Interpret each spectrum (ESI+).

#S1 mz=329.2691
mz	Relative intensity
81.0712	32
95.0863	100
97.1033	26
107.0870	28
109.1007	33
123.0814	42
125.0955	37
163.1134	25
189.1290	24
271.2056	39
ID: Ion formula probably C19H37O4+. Retention time: 6.9 min.
Peak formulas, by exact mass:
  95.0863 C7H11+
  109.1007 C8H13+
  123.0814 C8H11O+
  125.0955 C8H13O+

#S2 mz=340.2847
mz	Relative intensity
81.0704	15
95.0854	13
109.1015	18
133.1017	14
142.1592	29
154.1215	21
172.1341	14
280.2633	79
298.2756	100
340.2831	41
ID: Likely formula C20H37NO3 ([M+H]+, ion C20H38NO3+). Class: Fatty Acyls. Retention time: 7.3 min.
Peak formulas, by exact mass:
  81.0704 C6H9+
  95.0854 C7H11+
  109.1015 C8H13+
  133.1017 C10H13+
  142.1592 C9H20N+
  172.1341 C9H18NO2+
  280.2633 C18H34NO+ (loss of C2H4O2)
  298.2756 C18H36NO2+ (loss of C2H2O)
  340.2831 C20H38NO3+ precursor

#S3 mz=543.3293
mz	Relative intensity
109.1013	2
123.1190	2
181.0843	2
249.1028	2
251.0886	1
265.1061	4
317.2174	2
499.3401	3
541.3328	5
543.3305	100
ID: Ion formula probably C30H48NaO7+. Retention time: 6.9 min.
Peak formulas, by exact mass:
  109.1013 C8H13+
  181.0843 C8H14NaO3+
  265.1061 C12H18NaO5+
  499.3401 C29H48NaO5+ (loss of CO2)
  543.3305 C30H48NaO7+ precursor

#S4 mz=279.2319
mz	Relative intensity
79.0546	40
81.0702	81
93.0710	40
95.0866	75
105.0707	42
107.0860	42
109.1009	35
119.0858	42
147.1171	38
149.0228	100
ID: The ion is C18H31O2+. May be an in-source fragment. Retention time: 6.9 min.
Peak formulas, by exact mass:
  79.0546 C6H7+
  81.0702 C6H9+
  93.0710 C7H9+
  95.0866 C7H11+
  105.0707 C8H9+
  107.0860 C8H11+
  109.1009 C8H13+
  119.0858 C9H11+
  147.1171 C11H15+

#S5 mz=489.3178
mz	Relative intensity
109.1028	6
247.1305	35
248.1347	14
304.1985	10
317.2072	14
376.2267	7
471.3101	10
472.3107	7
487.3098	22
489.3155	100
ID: No annotation. Retention time: 6.9 min.

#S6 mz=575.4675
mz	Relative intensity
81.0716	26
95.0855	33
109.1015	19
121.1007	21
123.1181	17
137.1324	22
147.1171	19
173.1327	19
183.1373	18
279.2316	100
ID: Ion formula probably C36H63O5+. Retention time: 7.0 min.

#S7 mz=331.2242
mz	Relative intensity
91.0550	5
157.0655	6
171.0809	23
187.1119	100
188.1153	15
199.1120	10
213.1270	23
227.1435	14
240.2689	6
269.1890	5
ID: No annotation. Retention time: 7.1 min.

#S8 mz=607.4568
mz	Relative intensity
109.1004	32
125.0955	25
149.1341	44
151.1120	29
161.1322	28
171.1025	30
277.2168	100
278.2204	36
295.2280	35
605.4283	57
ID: Low-mass fragments fit 171.1025 C9H15O3+, 151.1120 C10H15O+. Retention time: 7.2 min.

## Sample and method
Source given for the study: Rhinoceros
Mass spectrometer: maXis
Preparation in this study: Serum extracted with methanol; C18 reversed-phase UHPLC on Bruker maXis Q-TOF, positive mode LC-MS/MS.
Project: SD Zoo - Rhino serum - 2020
